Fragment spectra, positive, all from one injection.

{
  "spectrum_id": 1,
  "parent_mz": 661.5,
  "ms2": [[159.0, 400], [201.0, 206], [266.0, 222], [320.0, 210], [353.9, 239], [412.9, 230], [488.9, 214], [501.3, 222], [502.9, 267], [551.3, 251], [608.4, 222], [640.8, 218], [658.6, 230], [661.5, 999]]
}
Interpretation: Likely inorganic or metal-containing ion. Observed at 11.4 min.

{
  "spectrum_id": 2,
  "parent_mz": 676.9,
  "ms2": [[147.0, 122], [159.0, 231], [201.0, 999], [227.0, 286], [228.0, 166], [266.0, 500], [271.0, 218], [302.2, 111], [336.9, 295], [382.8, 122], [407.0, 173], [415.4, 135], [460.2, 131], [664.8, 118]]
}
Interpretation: Likely inorganic or metal-containing ion. Observed at 11.4 min.

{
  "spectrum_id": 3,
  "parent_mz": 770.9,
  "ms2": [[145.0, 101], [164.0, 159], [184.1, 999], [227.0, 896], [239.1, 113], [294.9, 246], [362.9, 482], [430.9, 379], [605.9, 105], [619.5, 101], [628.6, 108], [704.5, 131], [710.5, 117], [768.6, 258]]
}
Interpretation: Probably not a sample metabolite as such: salt cluster ion, C11H7O18F6Na10+. This scan alone may not settle the call. Observed at 11.1 min.

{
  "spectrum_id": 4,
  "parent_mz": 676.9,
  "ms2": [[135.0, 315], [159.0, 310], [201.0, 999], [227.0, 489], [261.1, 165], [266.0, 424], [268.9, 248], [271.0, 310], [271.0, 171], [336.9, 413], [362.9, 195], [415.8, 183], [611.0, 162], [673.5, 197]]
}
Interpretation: Likely inorganic or metal-containing ion. Observed at 10.9 min.

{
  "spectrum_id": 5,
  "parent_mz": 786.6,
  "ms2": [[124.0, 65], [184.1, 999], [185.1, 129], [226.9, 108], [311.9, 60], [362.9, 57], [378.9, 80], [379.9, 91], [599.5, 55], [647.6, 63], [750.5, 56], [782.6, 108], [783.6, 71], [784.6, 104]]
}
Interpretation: Likely formula C44H85NO8P ([M]+, ion C44H85NO8P+). Observed at 10.7 min.

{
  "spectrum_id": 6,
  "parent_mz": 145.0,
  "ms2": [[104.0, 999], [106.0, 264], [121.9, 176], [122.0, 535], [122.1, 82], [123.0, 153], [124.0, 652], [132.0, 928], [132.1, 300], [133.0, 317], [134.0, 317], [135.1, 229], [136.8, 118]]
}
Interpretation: Likely inorganic or metal-containing ion. Observed at 11.5 min.

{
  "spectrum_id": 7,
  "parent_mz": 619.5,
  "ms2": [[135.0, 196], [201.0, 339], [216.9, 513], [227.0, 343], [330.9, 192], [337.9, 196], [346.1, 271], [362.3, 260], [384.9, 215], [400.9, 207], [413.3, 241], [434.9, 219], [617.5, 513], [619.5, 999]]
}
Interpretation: Likely inorganic or metal-containing ion. Observed at 11.7 min.

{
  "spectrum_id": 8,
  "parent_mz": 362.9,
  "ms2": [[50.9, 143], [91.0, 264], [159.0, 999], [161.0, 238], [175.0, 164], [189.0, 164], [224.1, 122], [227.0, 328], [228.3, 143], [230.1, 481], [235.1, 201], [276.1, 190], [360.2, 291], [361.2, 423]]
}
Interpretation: Likely inorganic or metal-containing ion. This scan alone may not settle the call. Observed at 10.9 min.

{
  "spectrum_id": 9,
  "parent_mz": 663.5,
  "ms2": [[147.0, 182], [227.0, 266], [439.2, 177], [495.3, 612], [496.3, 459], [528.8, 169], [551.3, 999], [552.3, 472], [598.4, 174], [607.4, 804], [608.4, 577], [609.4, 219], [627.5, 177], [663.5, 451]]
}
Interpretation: Ion formula probably C42H64O4P+. This scan alone may not settle the call. Observed at 11.3 min.

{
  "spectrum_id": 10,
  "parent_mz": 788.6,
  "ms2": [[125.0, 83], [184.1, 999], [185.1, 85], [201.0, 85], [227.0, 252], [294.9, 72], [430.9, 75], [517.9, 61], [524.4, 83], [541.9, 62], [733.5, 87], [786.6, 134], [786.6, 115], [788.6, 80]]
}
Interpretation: Likely formula C44H86NO8P ([M+H]+, ion C44H87NO8P+). Class: Glycerophospholipids. Observed at 10.8 min.

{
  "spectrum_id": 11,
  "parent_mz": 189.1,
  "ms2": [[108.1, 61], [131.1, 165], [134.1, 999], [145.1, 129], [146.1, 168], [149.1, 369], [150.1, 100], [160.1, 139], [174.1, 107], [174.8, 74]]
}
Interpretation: Likely formula C12H16N2 ([M+H]+, ion C12H17N2+). Observed at 10.5 min.

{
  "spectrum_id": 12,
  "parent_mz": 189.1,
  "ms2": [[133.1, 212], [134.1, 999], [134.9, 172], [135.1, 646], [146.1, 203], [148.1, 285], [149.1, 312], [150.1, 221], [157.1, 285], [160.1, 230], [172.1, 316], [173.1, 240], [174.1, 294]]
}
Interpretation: Ion formula probably C12H17N2+. This scan alone may not settle the call. Observed at 11.2 min.

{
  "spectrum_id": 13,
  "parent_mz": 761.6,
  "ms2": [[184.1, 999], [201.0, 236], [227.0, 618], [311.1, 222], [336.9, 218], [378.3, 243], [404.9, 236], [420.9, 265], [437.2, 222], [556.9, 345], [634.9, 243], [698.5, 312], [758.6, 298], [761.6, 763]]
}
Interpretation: Ion formula probably C42H83NO8P+. The selected precursor is its M+1 isotope peak. Observed at 10.9 min.

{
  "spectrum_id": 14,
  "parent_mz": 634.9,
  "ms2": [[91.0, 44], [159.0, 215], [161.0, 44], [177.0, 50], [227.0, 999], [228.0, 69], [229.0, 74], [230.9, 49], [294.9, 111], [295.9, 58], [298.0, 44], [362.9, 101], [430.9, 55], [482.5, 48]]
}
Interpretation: Likely inorganic or metal-containing ion. Observed at 11.2 min.

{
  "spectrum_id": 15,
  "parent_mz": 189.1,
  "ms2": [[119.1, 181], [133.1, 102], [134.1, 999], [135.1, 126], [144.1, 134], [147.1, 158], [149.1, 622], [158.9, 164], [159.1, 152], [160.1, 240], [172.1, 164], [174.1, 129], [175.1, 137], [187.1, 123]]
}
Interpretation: Likely formula C12H16N2 ([M+H]+, ion C12H17N2+). This scan alone may not settle the call. Observed at 11.6 min.

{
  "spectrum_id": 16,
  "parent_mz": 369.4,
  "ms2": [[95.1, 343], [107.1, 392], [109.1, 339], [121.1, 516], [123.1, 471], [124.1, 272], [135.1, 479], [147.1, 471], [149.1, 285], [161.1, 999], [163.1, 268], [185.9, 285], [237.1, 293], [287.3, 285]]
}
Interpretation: The ion is C27H45+. This scan alone may not settle the call. Observed at 10.6 min.

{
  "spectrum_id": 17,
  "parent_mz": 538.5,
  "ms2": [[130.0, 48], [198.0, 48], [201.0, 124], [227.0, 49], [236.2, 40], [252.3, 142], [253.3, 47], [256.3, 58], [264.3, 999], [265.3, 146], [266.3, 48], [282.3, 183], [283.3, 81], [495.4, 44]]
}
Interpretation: A weak lead: Cer 34:1;O2, C34H67NO3, [M+H]+. This scan alone may not settle the call. Observed at 11.0 min.

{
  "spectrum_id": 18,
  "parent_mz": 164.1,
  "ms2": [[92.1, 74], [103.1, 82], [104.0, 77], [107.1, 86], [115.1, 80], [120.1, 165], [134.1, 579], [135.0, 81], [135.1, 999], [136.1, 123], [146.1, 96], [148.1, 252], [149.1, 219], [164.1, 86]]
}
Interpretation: Likely formula C11H17N ([M+H]+, ion C11H18N+). Observed at 10.4 min.

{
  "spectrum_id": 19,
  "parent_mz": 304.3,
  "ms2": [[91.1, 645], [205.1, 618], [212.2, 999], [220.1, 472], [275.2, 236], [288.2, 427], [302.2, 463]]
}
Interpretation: Ion formula probably C21H38N+. This scan alone may not settle the call. Observed at 11.5 min.

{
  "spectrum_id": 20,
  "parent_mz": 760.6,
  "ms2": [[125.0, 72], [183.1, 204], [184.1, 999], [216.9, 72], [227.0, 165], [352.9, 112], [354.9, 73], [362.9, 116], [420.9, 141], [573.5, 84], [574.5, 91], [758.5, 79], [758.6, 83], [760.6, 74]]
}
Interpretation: Likely formula C42H82NO8P ([M+H]+, ion C42H83NO8P+). Class: Glycerophospholipids. Observed at 11.3 min.

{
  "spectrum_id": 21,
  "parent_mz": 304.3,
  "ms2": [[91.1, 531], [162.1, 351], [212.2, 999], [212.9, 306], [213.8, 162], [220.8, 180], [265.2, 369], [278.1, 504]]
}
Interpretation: Ion formula probably C21H38N+. This scan alone may not settle the call. Observed at 11.0 min.

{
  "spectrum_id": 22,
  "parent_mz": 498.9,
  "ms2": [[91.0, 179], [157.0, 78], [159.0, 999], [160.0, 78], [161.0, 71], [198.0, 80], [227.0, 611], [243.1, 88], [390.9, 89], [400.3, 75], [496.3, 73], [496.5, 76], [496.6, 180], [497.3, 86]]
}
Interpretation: Likely inorganic or metal-containing ion. This scan alone may not settle the call. Observed at 10.9 min.

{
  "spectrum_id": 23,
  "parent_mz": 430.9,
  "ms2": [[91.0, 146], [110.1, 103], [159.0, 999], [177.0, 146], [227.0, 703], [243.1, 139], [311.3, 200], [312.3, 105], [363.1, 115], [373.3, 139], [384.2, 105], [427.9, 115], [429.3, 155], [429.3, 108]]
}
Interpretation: Likely inorganic or metal-containing ion. This scan alone may not settle the call. Observed at 10.4 min.

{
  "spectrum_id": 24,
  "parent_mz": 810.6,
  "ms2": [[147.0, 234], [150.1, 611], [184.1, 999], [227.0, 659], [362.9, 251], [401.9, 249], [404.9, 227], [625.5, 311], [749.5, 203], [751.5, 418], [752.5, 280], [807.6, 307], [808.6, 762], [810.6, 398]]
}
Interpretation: Ion formula probably C44H86NNaO8P+. Another ion of the same compound would help confirm this. Observed at 10.8 min.

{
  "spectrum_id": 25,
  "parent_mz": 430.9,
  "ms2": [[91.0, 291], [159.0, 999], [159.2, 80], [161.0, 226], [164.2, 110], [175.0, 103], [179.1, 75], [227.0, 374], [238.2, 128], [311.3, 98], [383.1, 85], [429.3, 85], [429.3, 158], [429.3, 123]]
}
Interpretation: Likely inorganic or metal-containing ion. Observed at 11.5 min.

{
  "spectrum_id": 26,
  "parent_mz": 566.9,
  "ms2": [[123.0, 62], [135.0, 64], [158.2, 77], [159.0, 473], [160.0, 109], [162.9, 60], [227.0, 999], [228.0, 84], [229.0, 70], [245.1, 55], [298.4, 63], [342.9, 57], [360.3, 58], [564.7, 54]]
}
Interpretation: Likely inorganic or metal-containing ion. Observed at 10.5 min.

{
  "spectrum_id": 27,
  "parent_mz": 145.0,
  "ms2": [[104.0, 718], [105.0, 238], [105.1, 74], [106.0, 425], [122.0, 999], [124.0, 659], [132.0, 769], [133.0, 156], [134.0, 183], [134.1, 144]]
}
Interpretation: Likely inorganic or metal-containing ion. Observed at 10.9 min.

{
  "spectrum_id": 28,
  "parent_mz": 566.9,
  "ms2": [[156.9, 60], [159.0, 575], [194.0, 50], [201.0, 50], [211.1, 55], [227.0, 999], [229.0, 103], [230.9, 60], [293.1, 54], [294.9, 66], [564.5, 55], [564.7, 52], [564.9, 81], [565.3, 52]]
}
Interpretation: Likely inorganic or metal-containing ion. Observed at 11.7 min.

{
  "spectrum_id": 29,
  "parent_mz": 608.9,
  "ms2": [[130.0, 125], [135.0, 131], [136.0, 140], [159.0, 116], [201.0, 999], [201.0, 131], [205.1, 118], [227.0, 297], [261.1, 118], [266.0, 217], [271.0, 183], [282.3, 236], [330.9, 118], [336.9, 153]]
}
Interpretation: Likely inorganic or metal-containing ion. Observed at 11.7 min.

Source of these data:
Sample origin: Homo sapiens
Instrument: maXis
Sample metadata: clinical group: cystic fibrosis; material: sputum; method: Bruker maXis qTOF, positive mode, LC-MS/MS; extract: ethyl acetate then methanol
Title: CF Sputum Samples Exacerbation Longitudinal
